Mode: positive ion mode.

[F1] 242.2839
above 10% of base peak | 41.038 [C3H5+]	43.053 [C3H7+ loss of C13H29N]	57.069 [C4H9+ loss of C12H27N]	196.263
below 10% | 43.089	43.100	57.105	57.281	145.356
Identity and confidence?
Ion formula C16H36N+; adduct and structure open. Likely class: Organonitrogen compounds. Estimated probability 1.00. Observed at 590 s.

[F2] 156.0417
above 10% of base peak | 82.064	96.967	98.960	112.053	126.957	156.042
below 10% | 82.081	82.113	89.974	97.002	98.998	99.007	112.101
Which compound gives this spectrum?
Ion formula C3H11NO4P+; adduct and structure open. A better scan would help confirm this. Observed at 592 s.

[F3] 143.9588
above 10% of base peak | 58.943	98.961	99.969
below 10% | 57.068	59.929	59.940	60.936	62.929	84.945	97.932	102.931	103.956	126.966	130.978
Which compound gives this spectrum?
Reads as inorganic or metal-containing ion. Estimated probability 0.80. Observed at 593 s.

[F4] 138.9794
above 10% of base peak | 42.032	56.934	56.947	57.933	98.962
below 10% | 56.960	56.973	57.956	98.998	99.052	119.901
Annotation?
Reads as inorganic or metal-containing ion. Estimated probability 0.80. Observed at 594 s.

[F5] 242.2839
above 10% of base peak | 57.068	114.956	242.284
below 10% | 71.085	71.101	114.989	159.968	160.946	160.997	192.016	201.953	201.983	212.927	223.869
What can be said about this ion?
Ion formula C16H36N+; adduct and structure open. Observed at 595 s.

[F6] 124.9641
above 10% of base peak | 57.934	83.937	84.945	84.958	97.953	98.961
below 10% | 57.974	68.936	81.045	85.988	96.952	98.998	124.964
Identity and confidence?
Reads as inorganic or metal-containing ion. Estimated probability 0.80. Observed at 596 s.

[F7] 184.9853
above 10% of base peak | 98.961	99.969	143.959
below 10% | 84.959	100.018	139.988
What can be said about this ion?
Reads as inorganic or metal-containing ion. Estimated probability 0.80. Observed at 597 s.

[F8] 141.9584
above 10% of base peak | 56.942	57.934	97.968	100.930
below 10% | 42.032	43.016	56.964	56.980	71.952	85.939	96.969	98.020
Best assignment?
Reads as inorganic or metal-containing ion. Estimated probability 0.80. Observed at 599 s.

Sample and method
Source: Thapsia garganica
Preparation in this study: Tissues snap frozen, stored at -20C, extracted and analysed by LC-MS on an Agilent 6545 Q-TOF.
Title: Thapsia Chemical Defense
Accession: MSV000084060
